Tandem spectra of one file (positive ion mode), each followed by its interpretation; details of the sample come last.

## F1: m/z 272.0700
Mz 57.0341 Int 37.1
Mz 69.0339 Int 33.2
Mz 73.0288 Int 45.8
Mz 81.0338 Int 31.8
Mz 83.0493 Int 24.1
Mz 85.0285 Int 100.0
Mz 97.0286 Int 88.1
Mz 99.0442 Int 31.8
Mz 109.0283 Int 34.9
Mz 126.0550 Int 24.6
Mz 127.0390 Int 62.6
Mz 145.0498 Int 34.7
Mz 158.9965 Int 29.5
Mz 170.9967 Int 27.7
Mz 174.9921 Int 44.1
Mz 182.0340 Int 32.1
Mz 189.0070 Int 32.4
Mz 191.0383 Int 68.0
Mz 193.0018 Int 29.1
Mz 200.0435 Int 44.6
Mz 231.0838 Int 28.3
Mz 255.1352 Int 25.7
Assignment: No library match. Formula candidates: C10H14N3O4S+ 0.30. Small ions: 85.0285 C4H5O2+, 73.0288 C3H5O2+, 69.0339 C4H5O+, 57.0341 C3H5O+. RT = 0.4 min

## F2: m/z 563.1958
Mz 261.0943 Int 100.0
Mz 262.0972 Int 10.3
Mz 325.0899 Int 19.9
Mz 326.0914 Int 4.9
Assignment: Tentative composition C22H36NaO15+. This ion alone may not settle the call. RT = 0.5 min

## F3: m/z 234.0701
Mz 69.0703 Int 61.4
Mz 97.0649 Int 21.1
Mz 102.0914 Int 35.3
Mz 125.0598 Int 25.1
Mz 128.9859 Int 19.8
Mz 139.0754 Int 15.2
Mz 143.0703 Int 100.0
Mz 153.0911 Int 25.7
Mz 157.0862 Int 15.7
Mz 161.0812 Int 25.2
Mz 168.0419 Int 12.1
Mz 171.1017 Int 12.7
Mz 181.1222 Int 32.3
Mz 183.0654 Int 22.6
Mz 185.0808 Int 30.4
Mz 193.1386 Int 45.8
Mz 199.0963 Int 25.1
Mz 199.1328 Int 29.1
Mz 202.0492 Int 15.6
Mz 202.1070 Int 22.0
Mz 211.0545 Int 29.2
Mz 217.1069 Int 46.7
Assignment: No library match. No formula scored well. Small ions: 69.0703 C5H9+. RT = 1.7 min

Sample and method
Organism: Homo sapiens
Instrument: Q Exactive
Method: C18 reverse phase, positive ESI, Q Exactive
Extract: ethanol-water (9:1)
Time: day 5
Material: arm skin swab
Keywords: SEED, untargeted metabolomics, fecal
Accession: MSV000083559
